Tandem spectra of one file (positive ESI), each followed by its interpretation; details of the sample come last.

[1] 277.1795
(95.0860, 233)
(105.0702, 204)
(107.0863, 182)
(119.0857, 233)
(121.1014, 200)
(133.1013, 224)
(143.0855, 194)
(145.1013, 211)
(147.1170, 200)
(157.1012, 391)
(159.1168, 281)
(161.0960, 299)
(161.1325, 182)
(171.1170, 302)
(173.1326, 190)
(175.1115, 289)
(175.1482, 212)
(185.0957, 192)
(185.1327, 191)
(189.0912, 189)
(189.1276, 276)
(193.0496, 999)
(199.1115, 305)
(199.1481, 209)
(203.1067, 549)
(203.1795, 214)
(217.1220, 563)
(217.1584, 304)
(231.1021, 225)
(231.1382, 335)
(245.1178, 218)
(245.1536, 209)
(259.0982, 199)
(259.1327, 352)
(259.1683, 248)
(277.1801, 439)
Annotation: Ion formula C17H25O3+; adduct and structure open. Elutes at 0.4 min.
Fragment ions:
- 277.1801: precursor
- 245.1536: C16H21O2+ loss of CH4O
- 231.1382: C15H19O2+ loss of C2H6O
- 217.1584: C15H21O+ loss of C2H4O2
- 217.1220: C14H17O2+ loss of C3H8O
- 203.1795: C15H23+ loss of C2H2O3
- 203.1067: C13H15O2+ loss of C4H10O
- 199.1481: C15H19+ loss of C2H6O3
- 199.1115: C14H15O+ loss of C3H10O2
- 189.1276: C13H17O+ loss of C4H8O2
- 189.0912: C12H13O2+ loss of C5H12O
- 185.1327: C14H17+ loss of C3H8O3
- 175.1482: C13H19+
- 175.1115: C12H15O+
- 173.1326: C13H17+
- 171.1170: C13H15+
- 161.1325: C12H17+
- 161.0960: C11H13O+
- 159.1168: C12H15+
- 157.1012: C12H13+
- 147.1170: C11H15+
- 145.1013: C11H13+
- 143.0855: C11H11+
- 133.1013: C10H13+
- 121.1014: C9H13+
- 119.0857: C9H11+
- 107.0863: C8H11+
- 105.0702: C8H9+
- 95.0860: C7H11+

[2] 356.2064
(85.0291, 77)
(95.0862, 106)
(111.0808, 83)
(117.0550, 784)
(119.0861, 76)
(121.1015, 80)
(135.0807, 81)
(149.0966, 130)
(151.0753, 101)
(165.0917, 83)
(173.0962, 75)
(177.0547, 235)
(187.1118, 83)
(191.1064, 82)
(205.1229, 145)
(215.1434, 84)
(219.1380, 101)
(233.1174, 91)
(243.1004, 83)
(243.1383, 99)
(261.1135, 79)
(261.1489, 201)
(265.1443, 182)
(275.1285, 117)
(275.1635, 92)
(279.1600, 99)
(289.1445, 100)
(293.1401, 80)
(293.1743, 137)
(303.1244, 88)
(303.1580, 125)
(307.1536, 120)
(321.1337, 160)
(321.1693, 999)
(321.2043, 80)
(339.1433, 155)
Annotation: Likely formula C18H26O6 ([M+NH4]+, ion C18H30NO6+). Elutes at 0.9 min.
Fragment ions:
- 321.1693: C18H25O5+ loss of H2O + NH3
- 293.1401: C16H21O5+ loss of C2H9NO
- 289.1445: C17H21O4+ loss of CH9NO2
- 279.1600: C16H23O4+ loss of C2H7NO2
- 275.1285: C16H19O4+ loss of C2H11NO2
- 265.1443: C15H21O4+ loss of C3H9NO2
- 261.1489: C16H21O3+ loss of C2H9NO3
- 261.1135: C15H17O4+ loss of C3H13NO2
- 243.1383: C16H19O2+
- 219.1380: C14H19O2+
- 215.1434: C15H19O+
- 205.1229: C13H17O2+
- 191.1064: C12H15O2+
- 187.1118: C13H15O+
- 177.0547: C10H9O3+
- 173.0962: C12H13O+
- 165.0917: C10H13O2+
- 151.0753: C9H11O2+
- 149.0966: C10H13O+
- 135.0807: C9H11O+
- 121.1015: C9H13+
- 119.0861: C9H11+
- 117.0550: C5H9O3+
- 111.0808: C7H11O+
- 95.0862: C7H11+
- 85.0291: C4H5O2+

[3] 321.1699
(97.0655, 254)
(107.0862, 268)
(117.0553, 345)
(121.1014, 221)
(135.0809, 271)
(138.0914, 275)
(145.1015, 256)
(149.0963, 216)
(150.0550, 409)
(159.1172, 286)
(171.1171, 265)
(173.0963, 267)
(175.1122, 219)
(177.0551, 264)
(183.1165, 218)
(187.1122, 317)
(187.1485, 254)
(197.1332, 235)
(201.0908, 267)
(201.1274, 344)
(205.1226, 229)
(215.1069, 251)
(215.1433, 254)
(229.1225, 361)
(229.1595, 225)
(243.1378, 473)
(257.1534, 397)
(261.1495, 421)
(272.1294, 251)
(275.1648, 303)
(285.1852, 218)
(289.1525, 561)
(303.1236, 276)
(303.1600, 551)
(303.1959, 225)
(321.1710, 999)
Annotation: Ion formula C18H25O5+; adduct and structure open. Elutes at 0.9 min.
Fragment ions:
- 321.1710: precursor
- 303.1600: C18H23O4+ loss of H2O
- 275.1648: C17H23O3+ loss of CH2O2
- 261.1495: C16H21O3+ loss of C2H4O2
- 257.1534: C17H21O2+ loss of CH2O2 + H2O
- 243.1378: C16H19O2+ loss of C2H6O3
- 229.1595: C16H21O+ loss of C2H4O4
- 229.1225: C15H17O2+ loss of C3H8O3
- 215.1433: C15H19O+
- 215.1069: C14H15O2+
- 205.1226: C13H17O2+
- 201.1274: C14H17O+
- 201.0908: C13H13O2+
- 197.1332: C15H17+
- 187.1485: C14H19+
- 187.1122: C13H15O+
- 183.1165: C14H15+
- 177.0551: C10H9O3+
- 175.1122: C12H15O+
- 173.0963: C12H13O+
- 171.1171: C13H15+
- 159.1172: C12H15+
- 149.0963: C10H13O+
- 145.1015: C11H13+
- 135.0809: C9H11O+
- 121.1014: C9H13+
- 117.0553: C5H9O3+
- 107.0862: C8H11+
- 97.0655: C6H9O+

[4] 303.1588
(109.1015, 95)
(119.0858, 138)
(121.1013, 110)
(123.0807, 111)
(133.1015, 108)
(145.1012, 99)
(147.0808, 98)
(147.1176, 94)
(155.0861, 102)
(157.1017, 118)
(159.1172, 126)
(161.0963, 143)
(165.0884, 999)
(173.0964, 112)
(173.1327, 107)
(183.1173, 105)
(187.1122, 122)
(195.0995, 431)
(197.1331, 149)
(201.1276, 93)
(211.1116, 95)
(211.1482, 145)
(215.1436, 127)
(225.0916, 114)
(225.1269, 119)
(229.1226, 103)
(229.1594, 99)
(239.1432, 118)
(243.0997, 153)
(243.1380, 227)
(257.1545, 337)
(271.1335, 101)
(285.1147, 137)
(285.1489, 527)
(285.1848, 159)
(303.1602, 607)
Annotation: Ion formula probably C18H23O4+. Elutes at 0.9 min.
Fragment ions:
- 303.1602: precursor
- 285.1489: C18H21O3+ loss of H2O
- 271.1335: C17H19O3+ loss of CH4O
- 257.1545: C17H21O2+ loss of CH2O2
- 243.1380: C16H19O2+ loss of C2H4O2
- 239.1432: C17H19O+ loss of CH2O2 + H2O
- 229.1594: C16H21O+ loss of C2H2O3
- 229.1226: C15H17O2+ loss of C3H6O2
- 225.0916: C15H13O2+ loss of C3H10O2
- 215.1436: C15H19O+ loss of C3H4O3
- 211.1482: C16H19+ loss of C2H4O4
- 211.1116: C15H15O+ loss of C3H8O3
- 201.1276: C14H17O+
- 197.1331: C15H17+
- 187.1122: C13H15O+
- 183.1173: C14H15+
- 173.1327: C13H17+
- 173.0964: C12H13O+
- 161.0963: C11H13O+
- 159.1172: C12H15+
- 157.1017: C12H13+
- 155.0861: C12H11+
- 147.1176: C11H15+
- 147.0808: C10H11O+
- 145.1012: C11H13+
- 133.1015: C10H13+
- 123.0807: C8H11O+
- 121.1013: C9H13+
- 119.0858: C9H11+
- 109.1015: C8H13+

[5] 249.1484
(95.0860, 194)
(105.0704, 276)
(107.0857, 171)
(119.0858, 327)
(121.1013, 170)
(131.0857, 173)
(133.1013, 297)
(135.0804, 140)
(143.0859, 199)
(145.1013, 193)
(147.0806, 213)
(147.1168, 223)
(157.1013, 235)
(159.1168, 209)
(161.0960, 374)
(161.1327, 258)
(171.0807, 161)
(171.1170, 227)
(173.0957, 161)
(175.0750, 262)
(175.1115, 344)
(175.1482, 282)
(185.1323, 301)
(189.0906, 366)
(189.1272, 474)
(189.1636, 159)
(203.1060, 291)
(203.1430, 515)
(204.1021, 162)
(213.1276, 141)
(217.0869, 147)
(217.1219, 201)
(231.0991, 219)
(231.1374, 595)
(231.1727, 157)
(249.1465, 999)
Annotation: Mass differences fit H2O to 231.1374, CH2O2 to 203.1430, C2H4O2 to 189.1272, CH2O2 + H2O to 185.1323. Low-mass fragments fit 171.1170 C13H15+, 161.1327 C12H17+, 161.0960 C11H13O+, 159.1168 C12H15+, 157.1013 C12H13+, 147.1168 C11H15+, 145.1013 C11H13+, 143.0859 C11H11+, 135.0804 C9H11O+, 133.1013 C10H13+, 131.0857 C10H11+, 121.1013 C9H13+, 119.0858 C9H11+, 107.0857 C8H11+, 105.0704 C8H9+, 95.0860 C7H11+. Formula: undetermined. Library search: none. Elutes at 0.9 min.

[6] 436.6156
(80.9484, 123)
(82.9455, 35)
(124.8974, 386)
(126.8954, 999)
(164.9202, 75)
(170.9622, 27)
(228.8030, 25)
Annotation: Likely inorganic or metal-containing ion. Elutes at 0.7 min.

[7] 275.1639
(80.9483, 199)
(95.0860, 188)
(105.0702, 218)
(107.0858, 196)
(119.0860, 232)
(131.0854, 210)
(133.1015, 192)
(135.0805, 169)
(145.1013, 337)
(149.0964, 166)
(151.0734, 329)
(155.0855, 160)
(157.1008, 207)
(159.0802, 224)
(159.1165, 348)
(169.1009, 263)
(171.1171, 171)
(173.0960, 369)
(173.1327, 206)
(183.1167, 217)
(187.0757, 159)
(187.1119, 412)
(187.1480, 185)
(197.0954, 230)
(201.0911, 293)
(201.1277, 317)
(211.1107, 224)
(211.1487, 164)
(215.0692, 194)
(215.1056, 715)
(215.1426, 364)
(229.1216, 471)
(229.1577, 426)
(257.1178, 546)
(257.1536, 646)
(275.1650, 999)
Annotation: Ion formula C17H23O3+; adduct and structure open. Elutes at 0.5 min.
Fragment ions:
- 275.1650: precursor
- 257.1536: C17H21O2+ loss of H2O
- 215.1426: C15H19O+ loss of C2H4O2
- 211.1487: C16H19+ loss of CH2O2 + H2O
- 201.1277: C14H17O+ loss of C3H6O2
- 201.0911: C13H13O2+ loss of C4H10O
- 187.1480: C14H19+ loss of C3H4O3
- 187.1119: C13H15O+ loss of C4H8O2
- 187.0757: C12H11O2+ loss of C5H12O
- 183.1167: C14H15+ loss of C3H8O3
- 173.1327: C13H17+
- 173.0960: C12H13O+
- 171.1171: C13H15+
- 169.1009: C13H13+
- 159.1165: C12H15+
- 159.0802: C11H11O+
- 157.1008: C12H13+
- 155.0855: C12H11+
- 149.0964: C10H13O+
- 145.1013: C11H13+
- 135.0805: C9H11O+
- 133.1015: C10H13+
- 131.0854: C10H11+
- 119.0860: C9H11+
- 107.0858: C8H11+
- 105.0702: C8H9+
- 95.0860: C7H11+

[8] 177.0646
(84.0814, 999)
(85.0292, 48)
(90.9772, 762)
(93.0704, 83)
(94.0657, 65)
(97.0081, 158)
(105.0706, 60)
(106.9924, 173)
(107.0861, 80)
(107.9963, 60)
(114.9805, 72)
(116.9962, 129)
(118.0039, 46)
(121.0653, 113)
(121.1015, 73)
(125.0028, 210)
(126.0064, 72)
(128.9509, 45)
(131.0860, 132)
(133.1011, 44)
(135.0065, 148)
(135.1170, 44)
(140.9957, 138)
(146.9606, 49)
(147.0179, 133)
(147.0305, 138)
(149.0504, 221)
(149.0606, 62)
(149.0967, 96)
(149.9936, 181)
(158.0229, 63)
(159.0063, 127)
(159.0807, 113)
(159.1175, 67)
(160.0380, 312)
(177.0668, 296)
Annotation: Mass differences fit NH3 to 160.0380. Low-mass fragments fit 121.0653 C8H9O+, 94.0657 C6H8N+, 93.0704 C7H9+, 84.0814 C5H10N+. Possible markers: 84.0814 (lysine or pipecolate immonium). Formula: undetermined. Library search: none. Elutes at 0.6 min.

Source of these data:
Source given for the study: environmental samples
Mass spectrometer: Q Exactive
Preparation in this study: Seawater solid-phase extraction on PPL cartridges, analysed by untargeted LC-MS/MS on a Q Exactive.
Extract: PPL solid-phase extraction
Material: coastal sea water DOM
Data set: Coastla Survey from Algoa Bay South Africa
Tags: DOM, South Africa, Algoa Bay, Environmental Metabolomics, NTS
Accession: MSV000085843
